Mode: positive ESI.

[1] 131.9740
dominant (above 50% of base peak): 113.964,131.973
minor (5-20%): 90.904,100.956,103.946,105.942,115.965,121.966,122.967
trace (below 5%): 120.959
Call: Likely iron adduct ion: FeC2H6NO2+. This scan alone may not settle the call. It comes off at 598 s.

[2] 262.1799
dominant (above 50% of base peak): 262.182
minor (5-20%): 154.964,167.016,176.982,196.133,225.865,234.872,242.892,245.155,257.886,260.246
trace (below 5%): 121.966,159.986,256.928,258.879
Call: Ion formula probably C16H24NO2+. It comes off at 596 s.

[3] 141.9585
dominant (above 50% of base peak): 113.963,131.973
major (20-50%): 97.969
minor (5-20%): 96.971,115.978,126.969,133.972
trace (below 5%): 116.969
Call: Reads as inorganic or metal-containing ion. It comes off at 598 s.

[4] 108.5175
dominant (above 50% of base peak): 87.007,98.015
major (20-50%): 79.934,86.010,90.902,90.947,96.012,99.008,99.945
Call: Reads as inorganic or metal-containing ion. This scan alone may not settle the call. It comes off at 597 s.

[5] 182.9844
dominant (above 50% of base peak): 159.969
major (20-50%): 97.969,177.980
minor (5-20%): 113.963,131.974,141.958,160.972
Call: Reads as inorganic or metal-containing ion. It comes off at 600 s.

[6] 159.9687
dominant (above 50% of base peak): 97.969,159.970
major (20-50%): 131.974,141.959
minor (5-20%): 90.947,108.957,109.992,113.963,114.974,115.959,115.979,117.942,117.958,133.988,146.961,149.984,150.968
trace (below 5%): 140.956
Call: Ion formula probably C4H2NO4S+. This scan alone may not settle the call. It comes off at 599 s.
Fragment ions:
  97.969 C3NOS+ loss of CH2O3
  115.979 C3H2NO2S+ loss of CO2
  117.958 C2NO3S+ loss of C2H2O
  131.974 C3H2NO3S+ loss of CO
  141.959 C4NO3S+ loss of H2O
  159.970 C4H2NO4S+ (precursor)

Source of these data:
Organism: Homo sapiens
MS platform: maXis
Preparation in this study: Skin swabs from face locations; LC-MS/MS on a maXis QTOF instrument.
Material: facial skin swab
Time: end of washout, week 4
Treatment: no cleanser (washout, water only)
Title: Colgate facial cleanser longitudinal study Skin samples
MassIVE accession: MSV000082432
